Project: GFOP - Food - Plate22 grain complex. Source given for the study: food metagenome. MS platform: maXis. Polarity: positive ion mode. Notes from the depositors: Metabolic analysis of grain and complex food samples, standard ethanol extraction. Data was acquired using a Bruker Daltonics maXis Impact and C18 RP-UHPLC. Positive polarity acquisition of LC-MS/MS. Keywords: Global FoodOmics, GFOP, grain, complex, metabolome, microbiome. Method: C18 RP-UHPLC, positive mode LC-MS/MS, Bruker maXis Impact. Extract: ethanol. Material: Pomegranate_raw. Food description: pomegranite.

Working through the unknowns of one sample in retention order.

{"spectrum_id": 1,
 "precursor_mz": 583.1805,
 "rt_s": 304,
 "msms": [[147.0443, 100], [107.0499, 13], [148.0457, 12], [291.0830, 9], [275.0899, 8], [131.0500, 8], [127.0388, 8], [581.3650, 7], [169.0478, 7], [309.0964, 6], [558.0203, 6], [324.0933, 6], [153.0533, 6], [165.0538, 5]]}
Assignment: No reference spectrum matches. No confident formula. Small ions: 127.0388 C6H7O3+, 107.0499 C7H7O+.

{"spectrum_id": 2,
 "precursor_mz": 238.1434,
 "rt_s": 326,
 "msms": [[178.1225, 100, "C11H16NO+ (loss of C2H4O2)"], [136.1119, 31, "C9H14N+ (loss of C4H6O3)"], [148.0756, 21, "C9H10NO+ (loss of C4H10O2)"], [238.1443, 10, "C13H20NO3+ (precursor)"], [109.0647, 8, "C7H9O+ (loss of C6H11NO2)"], [179.1261, 8], [150.1278, 6, "C10H16N+ (loss of C3H4O3)"], [137.0947, 6], [119.0857, 5, "C9H11+ (loss of C4H9NO3)"], [108.0805, 4, "C7H10N+ (loss of C6H10O3)"], [121.0892, 4], [149.0811, 4], [137.1156, 3], [94.0662, 2], [91.0545, 2], [162.0925, 2], [135.1008, 2], [166.0868, 2], [136.0773, 2], [109.1033, 2], [107.0750, 1], [95.0726, 1]]}
Assignment: C13H20NO3+; most likely C13H19NO3 as [M+H]+. No structure assigned.

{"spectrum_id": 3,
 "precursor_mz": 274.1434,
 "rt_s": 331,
 "msms": [[135.0441, 100, "C8H7O2+ methylenedioxybenzyl or methoxybenzoyl"], [274.1435, 28, "C16H20NO3+ (precursor)"], [124.0760, 22, "C7H10NO+ (*C=CC(=O)N1CCCC1)"], [136.0487, 10], [195.1373, 8], [131.0529, 4], [125.0790, 3], [117.0725, 3], [151.1531, 2]]}
Assignment: [M+H]+ of C16H19NO3, probably Piperamide-C5:1, O=C(C=CCCc1ccc2c(c1)OCO2)N1CCCC1.
Ranked candidates for C16H19NO3 [M+H]+: 0.71 Piperamide-C5:1, O=C(C=CCCc1ccc2c(c1)OCO2)N1CCCC1; 0.29 other

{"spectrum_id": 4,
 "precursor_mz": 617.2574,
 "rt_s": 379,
 "msms": [[437.1932, 100, "C24H30NaO6+ (loss of C6H12O6)"], [438.1965, 26], [540.0043, 16], [477.9915, 7], [558.0148, 6], [439.1985, 4], [475.9921, 4], [393.9694, 4], [415.9712, 3], [351.9596, 2], [455.9967, 1], [413.9706, 1], [331.9519, 1], [440.2101, 1], [292.9252, 1]]}
Assignment: C30H42NaO12+; most likely C30H42O12 as [M+Na]+. No structure assigned.

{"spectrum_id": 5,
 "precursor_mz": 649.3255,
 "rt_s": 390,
 "msms": [[336.1567, 100, "C19H23NNaO3+"], [337.1053, 27, "C18H18NaO5+"], [337.1603, 23], [334.1416, 11, "C19H21NNaO3+"], [338.1083, 5], [335.1421, 3], [338.1662, 2], [339.1105, 1]]}
Assignment: Tentative composition C38H46N2NaO6+.

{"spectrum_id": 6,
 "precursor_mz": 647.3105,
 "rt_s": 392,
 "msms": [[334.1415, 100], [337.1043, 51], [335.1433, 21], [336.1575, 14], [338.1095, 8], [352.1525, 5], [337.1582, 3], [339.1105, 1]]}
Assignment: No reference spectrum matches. Candidate ion formulas, none certain: C31H51O12S+ 0.20.

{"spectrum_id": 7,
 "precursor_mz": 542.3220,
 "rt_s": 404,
 "msms": [[146.9818, 100, "C2H5NaO4P+"], [337.2732, 70, "C21H37O3+"], [483.2502, 54, "C23H41NaO7P+ (loss of C3H9N)"], [542.3203, 32], [484.2501, 20], [338.2746, 14], [86.0965, 7, "C5H12N+"], [359.2578, 7, "C23H35O3+ (loss of C3H15NNaO4P)"], [240.0997, 7], [184.0729, 5], [104.1070, 4, "C5H14NO+"], [164.9920, 4], [337.2071, 4], [95.0871, 3], [148.9876, 3], [147.9842, 2], [109.1015, 2], [175.1505, 2], [473.1978, 2], [212.0516, 2], [485.2498, 2], [540.3162, 2], [135.1181, 2], [264.2396, 2], [121.1022, 2], [339.2769, 2], [105.0705, 1], [125.0955, 1]]}
Assignment: C26H50NNaO7P+; most likely C26H50NO7P as [M+Na]+. No structure assigned.

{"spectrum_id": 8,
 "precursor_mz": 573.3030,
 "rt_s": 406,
 "msms": [[313.2739, 100, "C19H37O3+"], [314.2770, 26], [155.0099, 16, "C3H8O5P+"], [286.1423, 12, "C14H22O6+•"], [201.0543, 9, "C12H9O3+"], [239.2380, 3], [261.0406, 3], [98.9853, 3], [173.0199, 3], [315.2777, 2], [401.2900, 2], [393.2347, 2], [287.1422, 2], [335.0722, 2], [137.1310, 1], [123.1171, 1], [387.2961, 1], [151.1490, 1], [95.0870, 1], [184.0738, 1], [109.1023, 1], [85.1019, 1], [127.0369, 1], [286.1032, 1]]}
Assignment: Probably LPI 16:0, C25H49O12P, as [M+H]+.

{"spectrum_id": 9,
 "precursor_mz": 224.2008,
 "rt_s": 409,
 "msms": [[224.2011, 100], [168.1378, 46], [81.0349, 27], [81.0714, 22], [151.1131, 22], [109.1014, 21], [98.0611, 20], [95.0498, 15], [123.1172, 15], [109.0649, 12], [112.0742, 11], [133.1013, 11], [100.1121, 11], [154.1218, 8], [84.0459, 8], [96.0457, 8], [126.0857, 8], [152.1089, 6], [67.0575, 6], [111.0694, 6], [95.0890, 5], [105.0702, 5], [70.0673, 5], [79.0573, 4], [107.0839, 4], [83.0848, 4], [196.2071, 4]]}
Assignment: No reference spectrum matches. No confident formula. Precursor loses C4H8 to 168.1378. Small ions: 123.1172 C9H15+, 109.1014 C8H13+, 109.0649 C7H9O+, 100.1121 C6H14N+, 95.0498 C6H7O+.

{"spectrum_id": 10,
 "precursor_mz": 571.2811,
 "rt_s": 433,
 "msms": [[486.1909, 100, "C29H28NO6+ (loss of C5H11N)"], [338.1401, 44, "C20H20NO4+"], [310.1428, 41, "C19H20NO3+"], [373.1077, 36, "C23H17O5+ (loss of C11H22N2O)"], [487.1967, 34], [201.0541, 30, "C12H9O3+"], [112.0756, 27, "C6H10NO+"], [192.1027, 26, "C11H14NO2+"], [458.1982, 25, "C28H28NO5+ (loss of C6H11NO)"], [401.1011, 22, "C24H17O6+ (loss of C10H22N2)"], [345.1137, 22, "C22H17O4+"], [336.1612, 21, "C21H22NO3+"], [255.0630, 19], [374.1093, 19], [166.0865, 17, "C9H12NO2+"], [311.1454, 15], [339.1463, 12], [184.0730, 11, "C9H12O4+•"], [251.0705, 10, "C16H11O3+"], [225.0521, 8], [282.0507, 7], [488.1955, 7], [319.0915, 7, "C15H15N2O6+"], [279.0660, 7, "C17H11O4+"], [459.1996, 7], [284.1222, 6], [272.1275, 6, "C16H18NO3+"], [140.1078, 6, "C8H14NO+"]]}
Assignment: Tentatively O=C(C1C=CC(c2ccc3c(c2)OCO3)C(C=Cc2ccc3c(c2)OCO3)C1C(=O)N1CCCCC1)N1CCCCC1 or a related isomer (C34H38N2O6, [M+H]+). Likely class: Benzodioxoles.
Ranked candidates for C34H38N2O6 [M+H]+: 0.29 O=C(C1C=CC(c2ccc3c(c2)OCO3)C(C=Cc2ccc3c(c2)OCO3)C1C(=O)N1CCCCC1)N1CCCCC1; 0.13 O=C(C1C=CC(c2ccc3c(c2)OCO3)C(C(=O)N2CCCCC2)C1C=Cc1ccc2c(c1)OCO2)N1CCCCC1; 0.05 Pipercyclobutanamide A(rel), O=C(C=CC1C(C=Cc2ccc3c(c2)OCO3)C(C(=O)N2CCCCC2)C1c1ccc2c(c1)OCO2)N1CCCCC1; 0.05 O=C(C=CC1C(c2ccc3c(c2)OCO3)C=CC(C(=O)N2CCCCC2)C1c1ccc2c(c1)OCO2)N1CCCCC1; 0.03 O=C(C1C(C=Cc2ccc3c(c2)OCO3)C(C=Cc2ccc3c(c2)OCO3)C1C(=O)N1CCCCC1)N1CCCCC1; 0.45 other

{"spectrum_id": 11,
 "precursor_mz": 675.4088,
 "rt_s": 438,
 "msms": [[203.0522, 100, "C6H12NaO6+"], [495.3437, 54, "C30H48NaO4+ (loss of C6H12O6)"], [496.3487, 23], [205.0673, 17], [204.0561, 10]]}
Assignment: Tentative composition C36H60NaO10+.

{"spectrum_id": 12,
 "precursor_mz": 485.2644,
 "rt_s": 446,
 "msms": [[148.9970, 100, "C2H7NaO4P+"], [337.2749, 72, "C21H37O3+ (loss of C2H6NaO4P)"], [485.2624, 32, "C23H43NaO7P+ (precursor)"], [338.2788, 21], [81.0700, 10, "C6H9+"], [223.0327, 8], [95.0857, 6, "C7H11+"], [150.0017, 6], [359.2562, 5, "C21H36NaO3+ (loss of C2H7O4P)"], [121.1027, 5], [337.1980, 5], [109.1022, 4, "C8H13+"], [167.0083, 4, "C2H9NaO5P+"], [135.1163, 3], [119.0867, 3], [377.2622, 3], [147.1149, 3], [107.0857, 3], [97.1026, 3], [425.3434, 3], [339.2792, 3], [149.1319, 3], [133.1005, 3], [378.2674, 3], [161.1300, 3]]}
Assignment: Tentatively CCCCCC=CCC=CCCCCCCCC(=O)OCC(O)COP(=O)(O)OCC or a related isomer (C23H43O7P, [M+Na]+).
Ranked candidates for C23H43O7P [M+Na]+: 0.35 CCCCCC=CCC=CCCCCCCCC(=O)OCC(O)COP(=O)(O)OCC; 0.07 CCCCCC=CCC=CCCCCCCCC(=O)OCC(O)COP(=O)(OC)OC (in silico); 0.58 other

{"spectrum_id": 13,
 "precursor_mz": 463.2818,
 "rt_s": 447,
 "msms": [[337.2736, 100, "C21H37O3+ (loss of C2H7O4P)"], [338.2780, 23], [127.0148, 10, "C2H8O4P+"], [155.0099, 10, "C3H8O5P+"], [95.0863, 8, "C7H11+"], [98.9843, 7, "H4O4P+"], [183.0416, 5, "C5H12O5P+"], [201.0510, 5], [109.1024, 5], [81.0706, 4, "C6H9+"], [123.1174, 4], [137.1334, 4], [133.1004, 4], [147.1162, 3], [121.1004, 3], [339.2832, 3], [263.2368, 3], [105.0708, 3], [161.1340, 3], [303.0490, 2], [245.2244, 2], [83.0864, 2], [93.0708, 2], [119.0853, 2], [135.1184, 2], [151.1466, 2], [163.1482, 1], [149.1335, 1]]}
Assignment: Tentatively CCCCCC=CCC=CCCCCCCCC(=O)OCC(O)COP(=O)(O)OCC or a related isomer (C23H43O7P, [M+H]+).
Ranked candidates for C23H43O7P [M+H]+: 0.41 CCCCCC=CCC=CCCCCCCCC(=O)OCC(O)COP(=O)(O)OCC; 0.05 CCCCCC=CCC=CCCCCCCCC(=O)OC(CO)COP(=O)(O)OCC (in silico); 0.54 other

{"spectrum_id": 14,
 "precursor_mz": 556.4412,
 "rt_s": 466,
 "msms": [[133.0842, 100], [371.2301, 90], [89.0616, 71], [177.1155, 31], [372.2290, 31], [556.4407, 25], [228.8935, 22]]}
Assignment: Tentative composition C28H62NO9+. This spectrum alone may not be enough to confirm it. Much of the strong signal is not assigned to this ion.

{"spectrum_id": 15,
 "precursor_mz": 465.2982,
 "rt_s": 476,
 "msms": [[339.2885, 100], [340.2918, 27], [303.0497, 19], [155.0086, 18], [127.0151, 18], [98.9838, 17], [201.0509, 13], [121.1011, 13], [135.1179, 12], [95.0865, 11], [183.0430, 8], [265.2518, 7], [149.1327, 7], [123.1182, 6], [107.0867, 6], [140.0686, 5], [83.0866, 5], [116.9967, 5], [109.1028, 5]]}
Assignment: Tentative composition C28H42NaO4+. This ion alone may not settle the call.
